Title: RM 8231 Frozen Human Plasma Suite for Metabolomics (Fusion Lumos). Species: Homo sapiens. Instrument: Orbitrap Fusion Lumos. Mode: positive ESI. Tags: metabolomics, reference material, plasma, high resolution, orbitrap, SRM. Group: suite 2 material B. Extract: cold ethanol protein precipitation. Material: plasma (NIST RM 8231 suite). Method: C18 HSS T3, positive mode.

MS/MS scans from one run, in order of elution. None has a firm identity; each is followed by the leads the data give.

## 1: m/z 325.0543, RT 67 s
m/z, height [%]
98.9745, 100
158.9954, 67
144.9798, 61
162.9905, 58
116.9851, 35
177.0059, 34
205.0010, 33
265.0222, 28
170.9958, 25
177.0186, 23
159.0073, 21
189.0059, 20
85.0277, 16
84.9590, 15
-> Low-mass fragments fit 85.0277 C4H5O2+.

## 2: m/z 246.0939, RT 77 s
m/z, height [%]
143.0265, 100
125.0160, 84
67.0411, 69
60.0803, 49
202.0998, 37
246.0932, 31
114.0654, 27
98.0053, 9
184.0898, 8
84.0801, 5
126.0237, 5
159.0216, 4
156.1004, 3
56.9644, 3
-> Low-mass fragments fit 114.0654 C4H8N3O+, 84.0801 C5H10N+, 60.0803 C3H10N+.

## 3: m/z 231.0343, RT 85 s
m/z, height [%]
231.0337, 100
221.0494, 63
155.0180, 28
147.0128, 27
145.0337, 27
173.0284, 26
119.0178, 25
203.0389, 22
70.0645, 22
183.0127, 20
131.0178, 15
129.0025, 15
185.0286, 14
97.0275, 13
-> Mass differences fit CO to 203.0389, CH2O2 to 185.0286, C3H2O3 to 145.0337.

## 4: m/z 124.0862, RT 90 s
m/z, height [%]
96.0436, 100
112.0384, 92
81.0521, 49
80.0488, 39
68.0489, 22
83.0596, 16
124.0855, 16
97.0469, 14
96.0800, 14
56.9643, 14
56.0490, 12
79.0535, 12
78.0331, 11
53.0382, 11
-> Tentative composition C6H10N3+. The call may need more than this one scan.

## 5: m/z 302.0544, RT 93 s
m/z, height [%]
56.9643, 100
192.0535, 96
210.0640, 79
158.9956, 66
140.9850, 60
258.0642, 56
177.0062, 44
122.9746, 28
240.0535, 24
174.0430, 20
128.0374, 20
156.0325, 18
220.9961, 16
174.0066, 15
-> Probably not a sample metabolite as such: calcium adduct ion, CaC10H16NO7+.

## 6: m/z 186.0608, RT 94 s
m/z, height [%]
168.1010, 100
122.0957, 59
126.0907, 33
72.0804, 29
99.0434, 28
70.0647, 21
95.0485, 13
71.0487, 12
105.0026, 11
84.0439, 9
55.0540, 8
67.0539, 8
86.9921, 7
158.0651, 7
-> Unknown.

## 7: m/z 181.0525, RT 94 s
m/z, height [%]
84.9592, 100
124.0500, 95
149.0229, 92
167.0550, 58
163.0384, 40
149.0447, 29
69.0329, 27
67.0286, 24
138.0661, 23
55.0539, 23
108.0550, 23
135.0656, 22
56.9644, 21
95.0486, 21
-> Tentative composition C6H13O4S+. This scan alone may not settle the call. Some main peaks are unassigned, so the spectrum may be mixed.

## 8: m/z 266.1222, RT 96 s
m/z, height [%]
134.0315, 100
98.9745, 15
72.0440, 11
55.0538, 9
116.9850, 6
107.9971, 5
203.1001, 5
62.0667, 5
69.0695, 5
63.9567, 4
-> Ion formula C10H20NO7+; adduct and structure open. This scan alone may not settle the call. Some main peaks are unassigned, so the spectrum may be mixed.
